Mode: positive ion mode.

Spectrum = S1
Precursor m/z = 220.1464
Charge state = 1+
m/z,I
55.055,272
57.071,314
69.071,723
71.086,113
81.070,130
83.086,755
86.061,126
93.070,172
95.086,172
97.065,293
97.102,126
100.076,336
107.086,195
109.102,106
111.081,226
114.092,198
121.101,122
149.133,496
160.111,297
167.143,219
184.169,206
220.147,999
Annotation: Neutral losses: HCl to 184.169. Fragments with one fitting formula: 167.143 C11H19O+, 149.133 C11H17+, 121.101 C9H13+, 114.092 C6H12NO+, 111.081 C7H11O+, 109.102 C8H13+, 107.086 C8H11+, 100.076 C5H10NO+, 97.102 C7H13+, 97.065 C6H9O+, 95.086 C7H11+, 93.070 C7H9+, 86.061 C4H8NO+, 83.086 C6H11+, 81.070 C6H9+, 69.071 C5H9+. Candidate ion formulas, none certain: C11H23ClNO+ 0.17. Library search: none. Observed at 525 s.

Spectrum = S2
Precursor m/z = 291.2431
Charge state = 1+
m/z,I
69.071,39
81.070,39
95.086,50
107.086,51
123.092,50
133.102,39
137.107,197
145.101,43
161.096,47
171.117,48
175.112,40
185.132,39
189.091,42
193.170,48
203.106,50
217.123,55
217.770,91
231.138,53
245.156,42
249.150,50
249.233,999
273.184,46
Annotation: Best ion formula, uncertain: C18H31N2O+. Another ion of the same compound would help confirm this. Confidence 0.60. Observed at 527 s.
Annotated peaks: m/z 249.233 C16H29N2+ (loss of C2H2O); m/z 193.170 C12H21N2+ (loss of C6H10O); m/z 161.096 C11H13O+ (loss of C7H18N2); m/z 145.101 C11H13+ (loss of C7H18N2O); m/z 137.107 C8H13N2+ (loss of C10H18O); m/z 123.092 C7H11N2+ (loss of C11H20O); m/z 107.086 C8H11+ (loss of C10H20N2O); m/z 95.086 C7H11+ (loss of C11H20N2O)

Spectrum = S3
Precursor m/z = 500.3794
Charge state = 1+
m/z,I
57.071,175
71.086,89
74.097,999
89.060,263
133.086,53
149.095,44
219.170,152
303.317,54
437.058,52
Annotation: Best ion formula, uncertain: C24H54NO9+. Confidence 0.82. Observed at 545 s.
Annotated peaks: m/z 133.086 C6H13O3+; m/z 89.060 C4H9O2+; m/z 71.086 C5H11+; m/z 57.071 C4H9+

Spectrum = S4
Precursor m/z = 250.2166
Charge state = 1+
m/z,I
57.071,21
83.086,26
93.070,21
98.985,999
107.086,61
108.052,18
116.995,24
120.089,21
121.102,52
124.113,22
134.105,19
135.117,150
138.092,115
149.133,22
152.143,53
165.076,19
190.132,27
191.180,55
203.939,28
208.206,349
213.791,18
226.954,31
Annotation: Best ion formula, uncertain: C16H28NO+. Much of the strong signal is not assigned to this ion. Observed at 523 s.

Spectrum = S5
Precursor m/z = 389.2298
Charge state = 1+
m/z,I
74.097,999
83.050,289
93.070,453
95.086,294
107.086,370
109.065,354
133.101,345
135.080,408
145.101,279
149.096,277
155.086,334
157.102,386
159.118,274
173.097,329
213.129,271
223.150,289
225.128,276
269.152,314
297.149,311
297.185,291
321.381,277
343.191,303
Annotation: Fragments with one fitting formula: 159.118 C12H15+, 157.102 C12H13+, 155.086 C12H11+, 145.101 C11H13+, 135.080 C9H11O+, 133.101 C10H13+, 109.065 C7H9O+, 107.086 C8H11+, 95.086 C7H11+, 93.070 C7H9+, 83.050 C5H7O+, 74.097 C4H12N+. No formula scored well. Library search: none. Observed at 505 s.

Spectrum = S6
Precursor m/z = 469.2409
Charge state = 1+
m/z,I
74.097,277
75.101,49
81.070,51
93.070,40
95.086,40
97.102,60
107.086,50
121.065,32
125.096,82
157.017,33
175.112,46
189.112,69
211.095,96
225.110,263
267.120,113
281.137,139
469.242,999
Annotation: Fragments with one fitting formula: 125.096 C8H13O+, 121.065 C8H9O+, 107.086 C8H11+, 97.102 C7H13+, 95.086 C7H11+, 93.070 C7H9+, 81.070 C6H9+, 74.097 C4H12N+. No formula scored well. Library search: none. Observed at 521 s.

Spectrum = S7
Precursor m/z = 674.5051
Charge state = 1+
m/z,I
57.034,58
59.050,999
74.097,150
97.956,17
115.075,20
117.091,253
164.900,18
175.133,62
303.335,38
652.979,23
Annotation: Likely PPG (11), CC(O)COC(C)COC(C)COC(C)COC(C)COC(C)COC(C)COC(C)COC(C)COC(C)COC(C)CO (C33H68O12, [M+NH4]+). Class: Organooxygen compounds. Confidence 0.87. Observed at 536 s.
Possible structures for C33H68O12 [M+NH4]+ (probability): PPG (11), CC(O)COC(C)COC(C)COC(C)COC(C)COC(C)COC(C)COC(C)COC(C)COC(C)COC(C)CO (87%); something else (13%)
Annotated peaks: m/z 175.133 C9H19O3+; m/z 117.091 C6H13O2+; m/z 59.050 C3H7O+; m/z 57.034 C3H5O+

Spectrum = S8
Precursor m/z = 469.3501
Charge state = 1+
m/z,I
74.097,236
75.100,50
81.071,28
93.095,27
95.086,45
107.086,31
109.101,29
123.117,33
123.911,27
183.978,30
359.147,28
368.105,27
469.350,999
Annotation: Fragments with one fitting formula: 123.117 C9H15+, 107.086 C8H11+, 95.086 C7H11+, 74.097 C4H12N+. No formula scored well. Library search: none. Observed at 533 s.

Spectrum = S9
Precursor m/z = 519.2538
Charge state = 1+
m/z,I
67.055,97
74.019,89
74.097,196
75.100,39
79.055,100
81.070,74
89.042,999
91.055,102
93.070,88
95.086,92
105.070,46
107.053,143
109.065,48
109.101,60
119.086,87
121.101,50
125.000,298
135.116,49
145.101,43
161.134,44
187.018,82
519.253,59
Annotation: Best ion formula, uncertain: C25H44O7PS+. Confidence 0.70. Observed at 541 s.
Annotated peaks: m/z 519.253 C25H44O7PS+ precursor; m/z 161.134 C12H17+; m/z 145.101 C11H13+; m/z 135.116 C10H15+; m/z 125.000 C2H6O4P+; m/z 121.101 C9H13+; m/z 119.086 C9H11+; m/z 109.101 C8H13+; m/z 109.065 C7H9O+; m/z 107.053 C4H11OS+; m/z 105.070 C8H9+; m/z 95.086 C7H11+; m/z 93.070 C7H9+; m/z 91.055 C7H7+; m/z 89.042 C4H9S+; m/z 81.070 C6H9+; m/z 79.055 C6H7+; m/z 67.055 C5H7+

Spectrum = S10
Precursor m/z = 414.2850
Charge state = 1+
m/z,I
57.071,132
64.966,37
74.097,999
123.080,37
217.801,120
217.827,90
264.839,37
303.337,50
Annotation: Best ion formula, uncertain: C22H40NO6+. A better scan would help confirm this. Confidence 0.87. Observed at 533 s.
Annotated peaks: m/z 74.097 C4H12N+; m/z 57.071 C4H9+

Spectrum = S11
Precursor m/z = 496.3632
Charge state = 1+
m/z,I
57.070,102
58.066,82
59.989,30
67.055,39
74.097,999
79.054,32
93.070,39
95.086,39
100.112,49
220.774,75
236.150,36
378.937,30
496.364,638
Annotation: Best ion formula, uncertain: C28H50NO6+. Confidence 0.81. Observed at 542 s.
Annotated peaks: m/z 496.364 C28H50NO6+ precursor; m/z 100.112 C6H14N+; m/z 74.097 C4H12N+; m/z 58.066 C3H8N+; m/z 57.070 C4H9+

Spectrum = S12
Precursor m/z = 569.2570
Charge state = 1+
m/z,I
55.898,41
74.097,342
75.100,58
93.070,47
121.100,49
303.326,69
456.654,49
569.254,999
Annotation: Fragments with one fitting formula: 93.070 C7H9+, 74.097 C4H12N+. No formula scored well. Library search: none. Observed at 496 s.

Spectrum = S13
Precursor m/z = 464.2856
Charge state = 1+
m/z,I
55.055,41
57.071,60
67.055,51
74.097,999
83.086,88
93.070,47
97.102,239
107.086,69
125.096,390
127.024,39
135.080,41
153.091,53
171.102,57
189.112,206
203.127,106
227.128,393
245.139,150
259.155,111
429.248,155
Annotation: Candidate ion formulas, none certain: C22H42NO9+ 0.81. Under C22H42NO9+: fragments: 259.155 C13H23O5+, 245.139 C12H21O5+, 227.128 C12H19O4+, 189.112 C9H17O4+, 171.102 C9H15O3+, 153.091 C9H13O2+, 135.080 C9H11O+, 125.096 C8H13O+, 107.086 C8H11+, 97.102 C7H13+, 93.070 C7H9+, 83.086 C6H11+, 67.055 C5H7+, 57.071 C4H9+, 55.055 C4H7+. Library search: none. Observed at 532 s.

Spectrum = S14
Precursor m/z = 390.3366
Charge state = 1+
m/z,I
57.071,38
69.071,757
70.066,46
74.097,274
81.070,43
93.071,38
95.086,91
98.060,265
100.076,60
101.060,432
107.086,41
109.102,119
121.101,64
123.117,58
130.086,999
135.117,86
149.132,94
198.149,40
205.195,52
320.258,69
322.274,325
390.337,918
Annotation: Ion C25H44NO2+, likely [M+H]+ of C25H43NO2; structure open. Confidence 0.85. Observed at 498 s.
Annotated peaks: m/z 390.337 C25H44NO2+ precursor; m/z 205.195 C15H25+ (loss of C10H19NO2); m/z 149.132 C11H17+; m/z 135.117 C10H15+; m/z 130.086 C6H12NO2+; m/z 123.117 C9H15+; m/z 121.101 C9H13+; m/z 109.102 C8H13+; m/z 107.086 C8H11+; m/z 101.060 C5H9O2+; m/z 100.076 C5H10NO+; m/z 98.060 C5H8NO+; m/z 95.086 C7H11+; m/z 81.070 C6H9+; m/z 74.097 C4H12N+; m/z 70.066 C4H8N+; m/z 69.071 C5H9+

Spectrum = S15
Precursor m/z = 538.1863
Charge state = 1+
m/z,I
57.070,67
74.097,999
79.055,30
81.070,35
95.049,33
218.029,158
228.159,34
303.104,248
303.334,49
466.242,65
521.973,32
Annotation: Fragments with one fitting formula: 74.097 C4H12N+, 57.070 C4H9+. No formula scored well. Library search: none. Observed at 521 s.

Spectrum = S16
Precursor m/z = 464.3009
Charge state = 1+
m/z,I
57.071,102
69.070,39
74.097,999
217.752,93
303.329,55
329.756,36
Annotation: Fragments with one fitting formula: 74.097 C4H12N+. Candidate ion formulas, none certain: C26H42NO6+ 0.37. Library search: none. Observed at 544 s.

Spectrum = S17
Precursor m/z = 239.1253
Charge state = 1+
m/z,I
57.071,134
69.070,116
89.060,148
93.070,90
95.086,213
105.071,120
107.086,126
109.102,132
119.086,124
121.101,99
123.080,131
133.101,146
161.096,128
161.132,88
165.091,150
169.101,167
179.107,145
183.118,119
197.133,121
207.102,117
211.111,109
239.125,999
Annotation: Best ion formula, uncertain: C11H20NaO4+. Confidence 0.69. Observed at 512 s.
Possible structures for C11H20O4 [M+Na]+ (probability): Dimethyl azelate, COC(=O)CCCCCCCC(=O)OC (10%); 10-Methoxy-10-oxodecanoic acid, COC(=O)CCCCCCCCC(=O)O (3%); something else (87%)
Annotated peaks: m/z 239.125 C11H20NaO4+ precursor; m/z 179.107 C11H15O2+ (loss of H5NaO2); m/z 165.091 C10H13O2+ (loss of CH7NaO2); m/z 161.096 C11H13O+ (loss of H7NaO3); m/z 133.101 C10H13+ (loss of CH7NaO4); m/z 123.080 C8H11O+ (loss of C3H9NaO3); m/z 121.101 C9H13+ (loss of C2H7NaO4); m/z 119.086 C9H11+ (loss of C2H9NaO4); m/z 109.102 C8H13+ (loss of C3H7NaO4); m/z 107.086 C8H11+ (loss of C3H9NaO4); m/z 105.071 C8H9+ (loss of C3H11NaO4); m/z 95.086 C7H11+ (loss of C4H9NaO4); m/z 93.070 C7H9+ (loss of C4H11NaO4); m/z 89.060 C4H9O2+ (loss of C7H11NaO2); m/z 69.070 C5H9+ (loss of C6H11NaO4); m/z 57.071 C4H9+ (loss of C7H11NaO4)

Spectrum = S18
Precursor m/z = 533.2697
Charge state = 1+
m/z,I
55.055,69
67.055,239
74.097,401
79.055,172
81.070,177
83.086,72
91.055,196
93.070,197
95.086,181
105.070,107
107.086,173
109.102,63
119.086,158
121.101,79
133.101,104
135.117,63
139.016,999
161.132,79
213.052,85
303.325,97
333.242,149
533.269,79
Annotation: Fragments with one fitting formula: 135.117 C10H15+, 133.101 C10H13+, 121.101 C9H13+, 119.086 C9H11+, 109.102 C8H13+, 107.086 C8H11+, 105.070 C8H9+, 95.086 C7H11+, 93.070 C7H9+, 91.055 C7H7+, 83.086 C6H11+, 81.070 C6H9+, 79.055 C6H7+, 74.097 C4H12N+, 67.055 C5H7+, 55.055 C4H7+. Possible markers: 91.055 (benzyl or tropylium). No formula scored well. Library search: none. Observed at 539 s.

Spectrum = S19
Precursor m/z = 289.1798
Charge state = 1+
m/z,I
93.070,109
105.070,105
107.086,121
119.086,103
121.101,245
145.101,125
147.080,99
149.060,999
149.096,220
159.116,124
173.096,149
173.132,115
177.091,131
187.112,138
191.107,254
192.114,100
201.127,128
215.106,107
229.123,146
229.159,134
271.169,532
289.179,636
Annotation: Ion C18H25O3+, likely [M+H]+ of C18H24O3; structure open. Confidence 0.87. Observed at 501 s.
Annotated peaks: m/z 289.179 C18H25O3+ precursor; m/z 229.159 C16H21O+ (loss of C2H4O2); m/z 229.123 C15H17O2+ (loss of C3H8O); m/z 215.106 C14H15O2+ (loss of C4H10O); m/z 201.127 C14H17O+ (loss of C4H8O2); m/z 192.114 C12H16O2+•; m/z 191.107 C12H15O2+ (loss of C6H10O); m/z 187.112 C13H15O+ (loss of C5H10O2); m/z 177.091 C11H13O2+ (loss of C7H12O); m/z 173.132 C13H17+ (loss of C5H8O3); m/z 173.096 C12H13O+ (loss of C6H12O2); m/z 159.116 C12H15+ (loss of C6H10O3); m/z 149.096 C10H13O+ (loss of C8H12O2); m/z 149.060 C9H9O2+ (loss of C9H16O); m/z 147.080 C10H11O+ (loss of C8H14O2); m/z 145.101 C11H13+ (loss of C7H12O3); m/z 121.101 C9H13+ (loss of C9H12O3); m/z 119.086 C9H11+ (loss of C9H14O3); m/z 107.086 C8H11+ (loss of C10H14O3); m/z 105.070 C8H9+ (loss of C10H16O3); m/z 93.070 C7H9+ (loss of C11H16O3)

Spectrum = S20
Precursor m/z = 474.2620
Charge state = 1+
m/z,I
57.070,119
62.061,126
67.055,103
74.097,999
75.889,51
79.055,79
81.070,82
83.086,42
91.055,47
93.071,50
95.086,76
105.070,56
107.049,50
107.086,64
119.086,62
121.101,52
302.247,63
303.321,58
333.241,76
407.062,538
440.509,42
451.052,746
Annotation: Probably LPE 18:4, C23H40NO7P, as [M+H]+. A better scan would help confirm this. Confidence 0.79. Observed at 536 s.
Annotated peaks: m/z 121.101 C9H13+; m/z 119.086 C9H11+; m/z 107.086 C8H11+; m/z 107.049 C7H7O+; m/z 105.070 C8H9+; m/z 95.086 C7H11+; m/z 93.071 C7H9+; m/z 91.055 C7H7+; m/z 83.086 C6H11+; m/z 81.070 C6H9+; m/z 79.055 C6H7+; m/z 74.097 C4H12N+; m/z 67.055 C5H7+; m/z 62.061 C2H8NO+; m/z 57.070 C4H9+

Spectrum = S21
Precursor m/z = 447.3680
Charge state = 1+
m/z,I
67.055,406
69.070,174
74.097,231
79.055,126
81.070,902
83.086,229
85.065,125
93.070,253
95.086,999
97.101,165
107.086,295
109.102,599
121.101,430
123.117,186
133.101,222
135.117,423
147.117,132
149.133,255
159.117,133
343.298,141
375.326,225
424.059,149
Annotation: Best ion formula, uncertain: C25H51O6+. Confidence 0.56. Observed at 533 s.
Annotated peaks: m/z 159.117 C12H15+; m/z 149.133 C11H17+; m/z 147.117 C11H15+; m/z 135.117 C10H15+; m/z 133.101 C10H13+; m/z 123.117 C9H15+; m/z 121.101 C9H13+; m/z 109.102 C8H13+; m/z 107.086 C8H11+; m/z 97.101 C7H13+; m/z 95.086 C7H11+; m/z 93.070 C7H9+; m/z 85.065 C5H9O+; m/z 83.086 C6H11+; m/z 81.070 C6H9+; m/z 79.055 C6H7+; m/z 69.070 C5H9+; m/z 67.055 C5H7+

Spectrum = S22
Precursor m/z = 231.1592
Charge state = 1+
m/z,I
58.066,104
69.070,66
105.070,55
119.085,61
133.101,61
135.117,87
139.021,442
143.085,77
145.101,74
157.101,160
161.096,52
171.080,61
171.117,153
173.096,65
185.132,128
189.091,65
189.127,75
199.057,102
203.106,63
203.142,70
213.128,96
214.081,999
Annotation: Best ion formula, uncertain: C12H23O4+. This spectrum alone may not be enough to confirm it. Much of the strong signal is not assigned to this ion. Observed at 497 s.

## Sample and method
Source given for the study: environmental samples
MS platform: Q Exactive HF
Preparation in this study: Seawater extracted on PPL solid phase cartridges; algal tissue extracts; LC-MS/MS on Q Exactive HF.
Setting: kelp forest site 2
Material: seawater dissolved organic matter
Extract: PPL solid phase extraction
Water position: Mid_water
Dataset: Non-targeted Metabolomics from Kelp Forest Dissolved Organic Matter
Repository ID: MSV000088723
